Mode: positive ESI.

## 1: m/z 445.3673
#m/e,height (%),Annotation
445.3677,100,precursor
277.1798,4,C17H25O3+
263.1637,7,C16H23O3+
249.1480,12,C15H21O3+
235.1325,14,C14H19O3+
222.1193,3,
221.1168,17,C13H17O3+
216.9323,4,
207.1013,18,C12H15O3+
194.0890,3,
193.0857,20,C11H13O3+
179.0703,9,C10H11O3+
177.0911,4,C11H13O2+
167.0707,4,C9H11O3+
165.0910,4,C10H13O2+
151.0751,7,C9H11O2+
137.0596,4,C8H9O2+
109.1016,4,C8H13+
95.0859,4,C7H11+
85.1016,5,C6H13+
83.0861,4,C6H11+
81.0704,5,C6H9+
81.0340,3,C5H5O+
74.0970,4,
71.0861,8,C5H11+
69.0705,6,C5H9+
57.0705,10,C4H9+
55.0549,3,C4H7+
ID: Ion formula probably C29H49O3+. Estimated probability 0.81. Eluted at 626 s.

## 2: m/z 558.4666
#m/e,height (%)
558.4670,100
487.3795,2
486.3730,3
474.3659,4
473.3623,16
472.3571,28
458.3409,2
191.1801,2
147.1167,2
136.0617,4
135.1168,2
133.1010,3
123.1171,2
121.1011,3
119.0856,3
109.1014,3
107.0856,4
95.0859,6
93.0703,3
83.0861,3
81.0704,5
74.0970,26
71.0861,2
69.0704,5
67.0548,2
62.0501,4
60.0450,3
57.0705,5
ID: Fragments with one fitting formula: 119.0856 C9H11+, 109.1014 C8H13+, 107.0856 C8H11+, 95.0859 C7H11+, 93.0703 C7H9+, 83.0861 C6H11+, 81.0704 C6H9+, 74.0970 C4H12N+. Eluted at 626 s.

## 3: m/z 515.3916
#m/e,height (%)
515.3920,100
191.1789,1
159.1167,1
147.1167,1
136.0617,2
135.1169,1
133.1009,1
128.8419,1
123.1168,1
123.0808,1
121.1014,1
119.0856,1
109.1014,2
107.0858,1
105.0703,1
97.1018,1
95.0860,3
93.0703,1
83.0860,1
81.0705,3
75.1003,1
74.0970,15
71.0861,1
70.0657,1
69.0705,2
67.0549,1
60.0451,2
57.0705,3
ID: Ion formula probably C32H52NO4+. The selected precursor is its M+1 isotope peak. Estimated probability 0.74. Eluted at 625 s.

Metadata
Source given for the study: environmental samples
MS platform: Q Exactive HF
Preparation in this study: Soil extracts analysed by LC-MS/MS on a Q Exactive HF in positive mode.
Method: positive mode LC-MS/MS, Q Exactive HF
Setting: forest
Material: forest soil
Project: Tuebingen Forest Soil Meta-Metabolome
